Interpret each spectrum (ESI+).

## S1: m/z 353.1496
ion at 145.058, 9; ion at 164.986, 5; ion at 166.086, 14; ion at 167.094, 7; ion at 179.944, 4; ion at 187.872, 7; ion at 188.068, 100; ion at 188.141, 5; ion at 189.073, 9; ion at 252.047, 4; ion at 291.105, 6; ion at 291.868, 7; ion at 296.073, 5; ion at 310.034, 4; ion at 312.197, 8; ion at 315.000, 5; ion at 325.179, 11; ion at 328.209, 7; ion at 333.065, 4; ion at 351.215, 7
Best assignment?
Tentative composition C20H21N2O4+. Some main peaks are unassigned, so the spectrum may be mixed. RT 63 s.

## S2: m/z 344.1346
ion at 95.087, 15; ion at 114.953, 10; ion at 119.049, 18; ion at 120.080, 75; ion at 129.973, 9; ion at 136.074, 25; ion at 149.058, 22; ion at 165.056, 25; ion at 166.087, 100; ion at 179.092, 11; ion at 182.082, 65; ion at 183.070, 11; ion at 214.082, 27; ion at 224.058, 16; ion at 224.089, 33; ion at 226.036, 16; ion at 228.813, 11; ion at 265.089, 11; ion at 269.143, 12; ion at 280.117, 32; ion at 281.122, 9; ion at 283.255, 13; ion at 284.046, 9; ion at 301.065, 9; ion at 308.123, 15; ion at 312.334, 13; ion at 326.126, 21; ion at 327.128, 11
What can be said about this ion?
Tentative composition C15H22NO8+. RT 66 s.

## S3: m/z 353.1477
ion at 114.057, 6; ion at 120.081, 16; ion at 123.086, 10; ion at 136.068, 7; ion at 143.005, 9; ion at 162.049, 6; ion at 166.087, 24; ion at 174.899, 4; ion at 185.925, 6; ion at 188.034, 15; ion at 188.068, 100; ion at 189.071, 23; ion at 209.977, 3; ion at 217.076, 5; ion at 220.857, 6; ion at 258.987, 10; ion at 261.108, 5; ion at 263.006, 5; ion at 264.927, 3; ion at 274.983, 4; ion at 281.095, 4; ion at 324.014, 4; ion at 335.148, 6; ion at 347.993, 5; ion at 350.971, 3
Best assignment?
[2M+Na]+ of C9H11NO2; best candidate, uncertain: Phenylalanine, NC(Cc1ccccc1)C(=O)O. Another ion of the same compound would help confirm this. RT 66 s.
Assigned peaks: m/z 120.081 C8H10N+; m/z 166.087 C9H12NO2+ (loss of C9H10NNaO2); m/z 188.034 C10H6NO3+ (loss of C8H16NNaO); m/z 188.068 C9H11NNaO2+ (loss of C9H11NO2); m/z 217.076 C15H9N2+ (loss of C3H13NaO4)

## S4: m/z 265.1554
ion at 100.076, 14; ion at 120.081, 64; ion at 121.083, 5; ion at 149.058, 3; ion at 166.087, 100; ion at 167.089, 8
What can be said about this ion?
[M+H]+ of C14H20N2O3; a weak lead is 2-(5-aminopentanoylamino)-3-phenylpropanoic acid, NCCCCC(=O)NC(Cc1ccccc1)C(=O)O or something close to it. Likely class: Carboxylic acids and derivatives. RT 69 s.
Structure candidates for C14H20N2O3 [M+H]+, most likely first: 0.24 2-(5-aminopentanoylamino)-3-phenylpropanoic acid, NCCCCC(=O)NC(Cc1ccccc1)C(=O)O; 0.11 2-(4-aminopentanoylamino)-3-phenylpropanoic acid, CC(N)CCC(=O)NC(Cc1ccccc1)C(=O)O; 0.04 2-[(4-amino-2-methylbutanoyl)amino]-3-phenylpropanoic acid, CC(CCN)C(=O)NC(Cc1ccccc1)C(=O)O; 0.61 none of these
Assigned peaks: m/z 100.076 C5H10NO+ (loss of C9H11NO2); m/z 120.081 C8H10N+ (loss of C6H11NO3); m/z 166.087 C9H12NO2+ (loss of C5H9NO)

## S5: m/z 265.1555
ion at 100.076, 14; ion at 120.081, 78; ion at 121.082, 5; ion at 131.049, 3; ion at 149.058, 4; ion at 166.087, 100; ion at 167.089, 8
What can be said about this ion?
[M+H]+ of C14H20N2O3; a weak lead is 2-(5-aminopentanoylamino)-3-phenylpropanoic acid, NCCCCC(=O)NC(Cc1ccccc1)C(=O)O or something close to it. Likely class: Carboxylic acids and derivatives. RT 70 s.
Structure candidates for C14H20N2O3 [M+H]+, most likely first: 0.24 2-(5-aminopentanoylamino)-3-phenylpropanoic acid, NCCCCC(=O)NC(Cc1ccccc1)C(=O)O; 0.11 2-(4-aminopentanoylamino)-3-phenylpropanoic acid, CC(N)CCC(=O)NC(Cc1ccccc1)C(=O)O; 0.04 2-[(4-amino-2-methylbutanoyl)amino]-3-phenylpropanoic acid, CC(CCN)C(=O)NC(Cc1ccccc1)C(=O)O; 0.61 none of these
Assigned peaks: m/z 100.076 C5H10NO+ (loss of C9H11NO2); m/z 120.081 C8H10N+ (loss of C6H11NO3); m/z 166.087 C9H12NO2+ (loss of C5H9NO)

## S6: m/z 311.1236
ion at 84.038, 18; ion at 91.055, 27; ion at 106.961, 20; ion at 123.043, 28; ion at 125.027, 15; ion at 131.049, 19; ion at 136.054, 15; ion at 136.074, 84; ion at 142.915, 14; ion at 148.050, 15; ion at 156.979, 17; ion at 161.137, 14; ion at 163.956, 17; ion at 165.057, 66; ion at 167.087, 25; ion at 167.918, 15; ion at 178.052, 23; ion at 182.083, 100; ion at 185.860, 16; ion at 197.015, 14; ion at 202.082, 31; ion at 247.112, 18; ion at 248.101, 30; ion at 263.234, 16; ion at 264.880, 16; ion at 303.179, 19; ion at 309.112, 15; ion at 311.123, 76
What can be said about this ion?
Tentative composition C14H19N2O6+. RT 71 s.

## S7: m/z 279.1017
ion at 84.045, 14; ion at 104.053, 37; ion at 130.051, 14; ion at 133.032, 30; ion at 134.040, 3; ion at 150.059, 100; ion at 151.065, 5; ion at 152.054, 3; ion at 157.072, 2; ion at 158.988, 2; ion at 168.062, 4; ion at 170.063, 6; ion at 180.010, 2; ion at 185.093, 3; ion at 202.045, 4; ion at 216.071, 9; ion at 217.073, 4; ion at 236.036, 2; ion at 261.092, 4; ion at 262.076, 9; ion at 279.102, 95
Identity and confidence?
[M+H]+ of C10H18N2O5S; best candidate, uncertain: gamma-Glutamylmethionine, CSCCC(NC(=O)CCC(N)C(=O)O)C(=O)O. RT 73 s.
Structure candidates for C10H18N2O5S [M+H]+, most likely first: 0.55 gamma-Glutamylmethionine, CSCCC(NC(=O)CCC(N)C(=O)O)C(=O)O; 0.03 Glu-Met, CSCCC(NC(=O)C(N)CCC(=O)O)C(=O)O; 0.42 none of these
Assigned peaks: m/z 84.045 C4H6NO+ (loss of C6H13NO4S); m/z 104.053 C4H10NS+ (loss of C6H9NO5); m/z 130.051 C5H8NO3+ (loss of C5H11NO2S); m/z 133.032 C5H9O2S+ (loss of C5H10N2O3); m/z 150.059 C5H12NO2S+ (loss of C5H7NO3); m/z 170.063 C8H12NOS+ (loss of C2H7NO4); m/z 279.102 C10H19N2O5S+ precursor

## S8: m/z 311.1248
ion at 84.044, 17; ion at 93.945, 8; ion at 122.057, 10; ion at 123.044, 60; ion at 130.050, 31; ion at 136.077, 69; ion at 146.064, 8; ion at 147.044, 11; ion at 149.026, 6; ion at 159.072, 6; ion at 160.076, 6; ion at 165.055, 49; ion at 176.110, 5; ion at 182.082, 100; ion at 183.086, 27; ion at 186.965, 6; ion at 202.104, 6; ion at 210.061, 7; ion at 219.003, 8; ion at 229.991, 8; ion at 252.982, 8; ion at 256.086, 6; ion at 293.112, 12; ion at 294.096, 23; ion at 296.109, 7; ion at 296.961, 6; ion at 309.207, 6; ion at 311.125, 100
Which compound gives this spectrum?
Ion formula C14H19N2O6+; adduct and structure open. Likely class: Carboxylic acids and derivatives. This scan alone may not settle the call. RT 73 s.
Assigned peaks: m/z 84.044 C4H6NO+; m/z 123.044 C7H7O2+ (loss of C7H12N2O4); m/z 130.050 C5H8NO3+ (loss of C9H11NO3); m/z 136.077 C8H10NO+ (loss of C6H9NO5); m/z 147.044 C9H7O2+ (loss of C5H12N2O4); m/z 160.076 C10H10NO+ (loss of C4H9NO5); m/z 165.055 C9H9O3+ (loss of C5H10N2O3); m/z 293.112 C14H17N2O5+ (loss of H2O); m/z 311.125 C14H19N2O6+ precursor

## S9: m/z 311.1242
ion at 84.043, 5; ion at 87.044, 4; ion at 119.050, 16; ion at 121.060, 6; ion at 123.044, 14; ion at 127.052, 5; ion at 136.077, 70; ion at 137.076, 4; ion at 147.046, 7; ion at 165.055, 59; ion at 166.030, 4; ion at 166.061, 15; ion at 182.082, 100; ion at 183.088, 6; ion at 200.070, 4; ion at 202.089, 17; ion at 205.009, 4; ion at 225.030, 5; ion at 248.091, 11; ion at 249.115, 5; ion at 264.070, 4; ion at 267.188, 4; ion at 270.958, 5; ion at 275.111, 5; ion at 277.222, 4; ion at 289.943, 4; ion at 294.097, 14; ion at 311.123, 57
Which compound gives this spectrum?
[M+H]+ of C14H18N2O6; a weak lead is Glutamyltyrosine, NC(CCC(=O)NC(Cc1ccc(O)cc1)C(=O)O)C(=O)O or something close to it. This scan alone may not settle the call. RT 74 s.
Structure candidates for C14H18N2O6 [M+H]+, most likely first: 0.28 Glutamyltyrosine, NC(CCC(=O)NC(Cc1ccc(O)cc1)C(=O)O)C(=O)O; 0.07 alpha-Glutamyl-Tyrosine, NC(CCC(=O)O)C(=O)NC(Cc1ccc(O)cc1)C(=O)O; 0.65 none of these
Assigned peaks: m/z 87.044 C4H7O2+; m/z 119.050 C8H7O+ (loss of C6H12N2O5); m/z 123.044 C7H7O2+ (loss of C7H12N2O4); m/z 136.077 C8H10NO+ (loss of C6H9NO5); m/z 165.055 C9H9O3+ (loss of C5H10N2O3); m/z 182.082 C9H12NO3+ (loss of C5H7NO3); m/z 294.097 C14H16NO6+ (loss of NH3); m/z 311.123 C14H19N2O6+ precursor

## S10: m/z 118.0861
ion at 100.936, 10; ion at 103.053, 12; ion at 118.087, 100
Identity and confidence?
Ion formula C5H12NO2+; adduct and structure open. This scan alone may not settle the call. RT 76 s.

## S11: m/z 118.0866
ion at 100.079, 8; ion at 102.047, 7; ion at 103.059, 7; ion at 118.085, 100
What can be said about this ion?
Ion formula C5H12NO2+; adduct and structure open. RT 78 s.

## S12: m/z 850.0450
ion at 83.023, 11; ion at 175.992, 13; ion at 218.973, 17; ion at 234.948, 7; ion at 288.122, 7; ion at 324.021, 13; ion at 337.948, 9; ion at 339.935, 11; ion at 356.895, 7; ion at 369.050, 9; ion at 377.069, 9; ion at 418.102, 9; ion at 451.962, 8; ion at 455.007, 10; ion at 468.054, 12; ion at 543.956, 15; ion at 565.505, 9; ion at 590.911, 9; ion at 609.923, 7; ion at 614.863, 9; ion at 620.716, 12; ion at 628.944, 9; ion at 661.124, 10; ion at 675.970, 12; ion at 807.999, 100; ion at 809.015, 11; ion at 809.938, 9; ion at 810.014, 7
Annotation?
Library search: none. No formula scored well. Losses from the precursor: C3H6 to 807.999. By mass alone: 83.023 C3H3N2O+. RT 78 s.

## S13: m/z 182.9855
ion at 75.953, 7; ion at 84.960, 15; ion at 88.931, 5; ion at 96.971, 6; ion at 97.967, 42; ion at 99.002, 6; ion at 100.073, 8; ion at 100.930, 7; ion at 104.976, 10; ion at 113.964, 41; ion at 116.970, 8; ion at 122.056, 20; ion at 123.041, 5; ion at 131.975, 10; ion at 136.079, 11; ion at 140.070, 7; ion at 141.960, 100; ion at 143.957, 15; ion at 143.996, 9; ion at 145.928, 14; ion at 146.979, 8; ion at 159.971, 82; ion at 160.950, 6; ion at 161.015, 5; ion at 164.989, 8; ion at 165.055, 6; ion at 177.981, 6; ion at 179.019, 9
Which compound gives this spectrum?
Likely inorganic or metal-containing ion. RT 79 s.

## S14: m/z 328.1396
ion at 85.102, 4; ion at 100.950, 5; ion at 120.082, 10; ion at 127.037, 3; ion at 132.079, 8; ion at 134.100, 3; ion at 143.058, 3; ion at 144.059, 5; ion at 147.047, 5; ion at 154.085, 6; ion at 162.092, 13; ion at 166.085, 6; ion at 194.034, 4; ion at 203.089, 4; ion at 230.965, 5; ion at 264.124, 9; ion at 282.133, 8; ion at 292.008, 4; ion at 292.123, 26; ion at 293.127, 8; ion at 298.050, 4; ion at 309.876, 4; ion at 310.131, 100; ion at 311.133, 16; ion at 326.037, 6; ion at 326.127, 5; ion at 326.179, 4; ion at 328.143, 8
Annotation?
Ion formula C15H22NO7+; adduct and structure open. RT 80 s.

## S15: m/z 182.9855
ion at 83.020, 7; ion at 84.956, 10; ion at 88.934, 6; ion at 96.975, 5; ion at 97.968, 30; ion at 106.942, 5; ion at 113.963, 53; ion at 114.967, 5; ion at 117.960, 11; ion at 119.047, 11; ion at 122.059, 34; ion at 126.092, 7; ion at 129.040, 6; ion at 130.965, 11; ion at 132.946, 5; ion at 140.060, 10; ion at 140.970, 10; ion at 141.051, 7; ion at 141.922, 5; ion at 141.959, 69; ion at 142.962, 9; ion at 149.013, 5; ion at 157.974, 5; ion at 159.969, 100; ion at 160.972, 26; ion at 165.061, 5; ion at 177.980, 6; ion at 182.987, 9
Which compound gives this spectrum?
Likely inorganic or metal-containing ion. RT 80 s.

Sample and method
Organism: Homo sapiens
MS platform: maXis 4G
Preparation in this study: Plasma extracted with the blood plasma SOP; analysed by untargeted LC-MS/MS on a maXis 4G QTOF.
Material: blood plasma
Clinical group: healthy
Project: Nobel twin study blood plasma
MassIVE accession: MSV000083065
